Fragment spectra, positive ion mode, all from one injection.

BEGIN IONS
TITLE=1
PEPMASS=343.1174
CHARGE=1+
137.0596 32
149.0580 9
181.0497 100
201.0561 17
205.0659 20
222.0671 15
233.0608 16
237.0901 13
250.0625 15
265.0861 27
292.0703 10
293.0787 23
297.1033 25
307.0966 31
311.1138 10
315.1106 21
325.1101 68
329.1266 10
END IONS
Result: Precursor loses 2 H2O to 307.0966. The spectrum may be mixed. Retention 344 s. Energy setting: 40.

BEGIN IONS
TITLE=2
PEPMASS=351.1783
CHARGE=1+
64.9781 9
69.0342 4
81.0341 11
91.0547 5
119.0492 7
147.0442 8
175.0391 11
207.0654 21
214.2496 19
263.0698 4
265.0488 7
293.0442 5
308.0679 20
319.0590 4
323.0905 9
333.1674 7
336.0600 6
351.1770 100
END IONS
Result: Tentative composition C17H28NaO6+. The call may need more than this one scan. The spectrum may be mixed. Retention 344 s. Energy setting: 40.

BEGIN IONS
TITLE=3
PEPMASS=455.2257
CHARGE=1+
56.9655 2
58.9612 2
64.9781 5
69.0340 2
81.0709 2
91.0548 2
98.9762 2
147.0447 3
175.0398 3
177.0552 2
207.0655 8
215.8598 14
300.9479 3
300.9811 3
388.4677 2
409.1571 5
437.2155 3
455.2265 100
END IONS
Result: Fragments with one fitting formula: 91.0548 C7H7+, 69.0340 C4H5O+. The spectrum may be mixed. Retention 344 s. Energy setting: 40.

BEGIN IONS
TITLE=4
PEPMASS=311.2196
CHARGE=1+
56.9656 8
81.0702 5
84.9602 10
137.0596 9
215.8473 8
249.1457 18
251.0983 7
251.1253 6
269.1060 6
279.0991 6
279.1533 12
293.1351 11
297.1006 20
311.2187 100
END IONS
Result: Tentative composition C16H32NaO4+. May be an in-source fragment. The spectrum may be mixed. Retention 344 s. Energy setting: 40.

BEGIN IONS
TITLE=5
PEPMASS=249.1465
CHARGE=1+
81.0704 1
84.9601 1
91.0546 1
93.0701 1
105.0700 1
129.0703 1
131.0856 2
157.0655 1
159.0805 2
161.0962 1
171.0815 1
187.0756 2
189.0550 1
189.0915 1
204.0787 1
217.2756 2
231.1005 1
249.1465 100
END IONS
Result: Ion formula C13H22NaO3+; adduct and structure open. Another ion of the same compound would help confirm this. Retention 345 s. Energy setting: 40.

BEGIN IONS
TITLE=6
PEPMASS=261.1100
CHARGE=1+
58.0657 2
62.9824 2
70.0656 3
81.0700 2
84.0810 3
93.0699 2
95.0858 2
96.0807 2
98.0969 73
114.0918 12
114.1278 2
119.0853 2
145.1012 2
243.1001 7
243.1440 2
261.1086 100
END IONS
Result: Precursor loses H2O to 243.1001. Fragments with one fitting formula: 114.0918 C6H12NO+, 98.0969 C6H12N+. Retention 345 s. Energy setting: 40.

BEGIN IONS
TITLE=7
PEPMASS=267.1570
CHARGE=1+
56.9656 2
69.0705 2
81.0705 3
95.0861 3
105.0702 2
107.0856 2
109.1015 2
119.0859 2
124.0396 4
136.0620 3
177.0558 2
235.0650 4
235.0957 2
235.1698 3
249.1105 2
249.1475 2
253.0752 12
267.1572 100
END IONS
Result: Tentative composition C13H24NaO4+. The call may need more than this one scan. The spectrum may be mixed. Retention 345 s. Energy setting: 40.

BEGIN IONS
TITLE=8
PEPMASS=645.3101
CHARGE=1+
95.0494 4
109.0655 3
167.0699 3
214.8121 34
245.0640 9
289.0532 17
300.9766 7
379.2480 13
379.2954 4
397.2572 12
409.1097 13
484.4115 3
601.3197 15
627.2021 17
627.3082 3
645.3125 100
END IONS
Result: Fragments with one fitting formula: 109.0655 C7H9O+, 95.0494 C6H7O+. Retention 345 s. Energy setting: 40.

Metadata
Species: Triticum aestivum
Mass spectrometer: Thermo Q Exactive HF-X Orbitrap
Extract: 80% methanol
Material: grain
Method: positive polarity, C18
Strain: Zhengmai 7698
Run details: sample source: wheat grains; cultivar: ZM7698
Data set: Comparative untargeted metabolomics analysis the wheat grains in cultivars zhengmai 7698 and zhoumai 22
